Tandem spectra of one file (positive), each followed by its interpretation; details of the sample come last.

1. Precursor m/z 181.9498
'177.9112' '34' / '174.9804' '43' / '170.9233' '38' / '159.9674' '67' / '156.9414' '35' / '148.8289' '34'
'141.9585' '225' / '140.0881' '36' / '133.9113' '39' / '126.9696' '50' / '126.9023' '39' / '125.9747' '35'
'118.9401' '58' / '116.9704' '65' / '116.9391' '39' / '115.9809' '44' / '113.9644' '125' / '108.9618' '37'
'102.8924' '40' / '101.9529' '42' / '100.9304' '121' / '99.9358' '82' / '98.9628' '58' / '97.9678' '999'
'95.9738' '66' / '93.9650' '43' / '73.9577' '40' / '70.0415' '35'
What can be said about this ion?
Likely inorganic or metal-containing ion. RT = 16.6 min

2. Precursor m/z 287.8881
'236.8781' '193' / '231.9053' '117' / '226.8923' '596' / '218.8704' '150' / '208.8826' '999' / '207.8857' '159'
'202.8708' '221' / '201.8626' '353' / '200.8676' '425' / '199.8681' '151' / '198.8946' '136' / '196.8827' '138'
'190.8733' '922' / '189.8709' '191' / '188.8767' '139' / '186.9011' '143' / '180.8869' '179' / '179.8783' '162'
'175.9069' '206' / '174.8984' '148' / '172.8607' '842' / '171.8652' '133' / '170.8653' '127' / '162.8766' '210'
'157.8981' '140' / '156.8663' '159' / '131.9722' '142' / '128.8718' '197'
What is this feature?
Likely inorganic or metal-containing ion. RT = 16.9 min

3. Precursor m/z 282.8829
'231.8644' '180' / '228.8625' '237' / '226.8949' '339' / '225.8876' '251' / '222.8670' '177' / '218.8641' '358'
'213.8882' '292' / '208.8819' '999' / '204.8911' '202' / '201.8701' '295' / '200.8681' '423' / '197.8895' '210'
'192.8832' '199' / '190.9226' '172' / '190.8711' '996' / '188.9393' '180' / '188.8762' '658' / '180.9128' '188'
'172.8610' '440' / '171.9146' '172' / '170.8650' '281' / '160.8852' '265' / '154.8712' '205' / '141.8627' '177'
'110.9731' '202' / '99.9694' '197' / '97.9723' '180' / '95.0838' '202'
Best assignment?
Neutral losses: C2H2O3 to 208.8819, C2H8NO4P to 141.8627. RT = 16.8 min

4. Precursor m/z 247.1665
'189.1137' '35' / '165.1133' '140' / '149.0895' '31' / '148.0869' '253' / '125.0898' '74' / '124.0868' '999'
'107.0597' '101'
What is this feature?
Tentative composition C12H19N6+. RT = 16.2 min.
Peak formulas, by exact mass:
107.0597 = C6H7N2+
124.0868 = C6H10N3+
148.0869 = C8H10N3+ loss of C4H9N3
165.1133 = C8H13N4+ loss of C4H6N2

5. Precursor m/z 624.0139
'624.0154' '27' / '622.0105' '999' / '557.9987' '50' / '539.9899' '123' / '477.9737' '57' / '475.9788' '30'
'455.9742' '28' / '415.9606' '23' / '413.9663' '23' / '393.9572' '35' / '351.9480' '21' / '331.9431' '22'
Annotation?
Likely inorganic or metal-containing ion. RT = 13.9 min

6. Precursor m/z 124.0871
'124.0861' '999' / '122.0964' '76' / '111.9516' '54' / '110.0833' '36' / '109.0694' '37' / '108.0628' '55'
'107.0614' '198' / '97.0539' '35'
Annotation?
Likely formula C6H9N3 ([M+H]+, ion C6H10N3+). RT = 16.2 min

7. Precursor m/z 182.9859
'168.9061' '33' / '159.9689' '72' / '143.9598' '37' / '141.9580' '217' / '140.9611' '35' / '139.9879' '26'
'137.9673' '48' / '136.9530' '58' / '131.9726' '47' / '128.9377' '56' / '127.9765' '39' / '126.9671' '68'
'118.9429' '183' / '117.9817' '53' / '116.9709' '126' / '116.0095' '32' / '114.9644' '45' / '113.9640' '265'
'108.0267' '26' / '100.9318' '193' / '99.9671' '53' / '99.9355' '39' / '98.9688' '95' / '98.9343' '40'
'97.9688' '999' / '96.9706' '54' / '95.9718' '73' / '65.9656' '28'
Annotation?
Likely inorganic or metal-containing ion. RT = 17.0 min

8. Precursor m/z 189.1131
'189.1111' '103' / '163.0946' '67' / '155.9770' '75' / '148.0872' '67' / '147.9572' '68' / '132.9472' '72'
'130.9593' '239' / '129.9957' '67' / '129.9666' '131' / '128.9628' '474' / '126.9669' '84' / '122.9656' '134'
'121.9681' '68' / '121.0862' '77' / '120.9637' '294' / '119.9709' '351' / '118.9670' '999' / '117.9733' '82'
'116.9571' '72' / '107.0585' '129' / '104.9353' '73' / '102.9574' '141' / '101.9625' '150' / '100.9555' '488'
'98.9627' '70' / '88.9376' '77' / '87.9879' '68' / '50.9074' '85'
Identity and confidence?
Tentative composition C10H13N4+. A better scan would help confirm this. Much of the strong signal is not assigned to this ion. RT = 16.3 min

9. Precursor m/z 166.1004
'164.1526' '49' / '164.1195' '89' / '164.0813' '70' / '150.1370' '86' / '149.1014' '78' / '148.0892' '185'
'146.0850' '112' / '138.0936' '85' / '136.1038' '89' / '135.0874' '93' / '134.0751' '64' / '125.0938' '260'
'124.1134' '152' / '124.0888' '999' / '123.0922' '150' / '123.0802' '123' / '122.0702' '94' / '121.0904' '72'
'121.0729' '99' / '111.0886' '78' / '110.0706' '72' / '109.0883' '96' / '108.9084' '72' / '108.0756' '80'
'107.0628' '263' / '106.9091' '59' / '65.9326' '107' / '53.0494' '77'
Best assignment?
Neutral losses: H2O to 148.0892, C2H2O to 124.0888. RT = 16.2 min

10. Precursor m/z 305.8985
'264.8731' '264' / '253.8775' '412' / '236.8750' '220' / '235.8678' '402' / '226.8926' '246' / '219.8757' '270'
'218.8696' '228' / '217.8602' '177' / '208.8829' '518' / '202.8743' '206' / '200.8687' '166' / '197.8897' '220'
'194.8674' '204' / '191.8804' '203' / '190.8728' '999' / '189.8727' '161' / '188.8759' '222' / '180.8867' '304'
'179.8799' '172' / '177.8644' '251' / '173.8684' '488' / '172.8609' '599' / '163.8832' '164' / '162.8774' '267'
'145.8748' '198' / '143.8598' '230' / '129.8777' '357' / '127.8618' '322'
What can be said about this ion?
Likely inorganic or metal-containing ion. RT = 16.8 min

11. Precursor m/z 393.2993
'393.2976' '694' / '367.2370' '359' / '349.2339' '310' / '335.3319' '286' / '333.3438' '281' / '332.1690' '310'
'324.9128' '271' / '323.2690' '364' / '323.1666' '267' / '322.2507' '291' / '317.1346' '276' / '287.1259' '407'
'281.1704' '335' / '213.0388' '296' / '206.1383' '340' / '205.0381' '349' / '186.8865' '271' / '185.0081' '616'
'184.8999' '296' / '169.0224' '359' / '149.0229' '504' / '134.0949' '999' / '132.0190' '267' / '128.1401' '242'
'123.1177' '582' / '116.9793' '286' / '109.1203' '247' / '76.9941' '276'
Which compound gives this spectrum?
By mass alone: 169.0224 C6H5N2O4+, 123.1177 C9H15+. RT = 13.7 min

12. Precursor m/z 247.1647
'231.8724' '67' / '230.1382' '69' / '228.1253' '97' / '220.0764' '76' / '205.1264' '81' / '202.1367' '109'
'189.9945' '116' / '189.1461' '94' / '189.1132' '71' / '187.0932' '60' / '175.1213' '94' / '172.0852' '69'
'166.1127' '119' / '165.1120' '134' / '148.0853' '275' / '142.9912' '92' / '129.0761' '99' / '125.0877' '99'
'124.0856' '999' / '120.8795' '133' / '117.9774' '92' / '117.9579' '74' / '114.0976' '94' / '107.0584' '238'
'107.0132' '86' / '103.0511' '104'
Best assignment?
Tentative composition C11H23N2O4+. RT = 13.8 min

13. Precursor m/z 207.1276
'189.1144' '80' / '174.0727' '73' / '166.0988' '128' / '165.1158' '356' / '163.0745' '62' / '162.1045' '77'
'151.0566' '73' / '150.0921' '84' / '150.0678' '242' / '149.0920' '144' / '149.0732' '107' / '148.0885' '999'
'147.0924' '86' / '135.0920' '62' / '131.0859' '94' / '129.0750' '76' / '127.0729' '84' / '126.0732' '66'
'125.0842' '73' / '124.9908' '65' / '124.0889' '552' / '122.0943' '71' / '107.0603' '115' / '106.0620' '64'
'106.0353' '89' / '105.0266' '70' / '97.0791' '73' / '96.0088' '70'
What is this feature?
By mass alone: 150.0921 C9H12NO+, 131.0859 C10H11+. RT = 16.2 min

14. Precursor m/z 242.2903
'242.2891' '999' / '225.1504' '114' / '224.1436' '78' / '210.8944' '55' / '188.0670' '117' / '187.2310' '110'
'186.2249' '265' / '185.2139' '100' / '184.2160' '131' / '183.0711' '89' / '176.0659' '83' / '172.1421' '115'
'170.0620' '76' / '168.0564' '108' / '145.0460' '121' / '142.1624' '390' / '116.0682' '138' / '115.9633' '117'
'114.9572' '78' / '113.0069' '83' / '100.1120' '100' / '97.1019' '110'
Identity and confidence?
Unassigned. RT = 15.8 min

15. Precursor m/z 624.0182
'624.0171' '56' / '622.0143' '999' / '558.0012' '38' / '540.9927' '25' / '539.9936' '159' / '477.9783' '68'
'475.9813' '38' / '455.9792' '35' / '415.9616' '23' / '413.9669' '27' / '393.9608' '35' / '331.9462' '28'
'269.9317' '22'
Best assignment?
Likely inorganic or metal-containing ion. RT = 14.3 min

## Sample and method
Instrument: maXis
Study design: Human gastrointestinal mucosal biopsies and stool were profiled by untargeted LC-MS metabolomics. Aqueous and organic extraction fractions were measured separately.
Run type: blank
Method: aqueous extract, maXis
Dataset: Human dataset
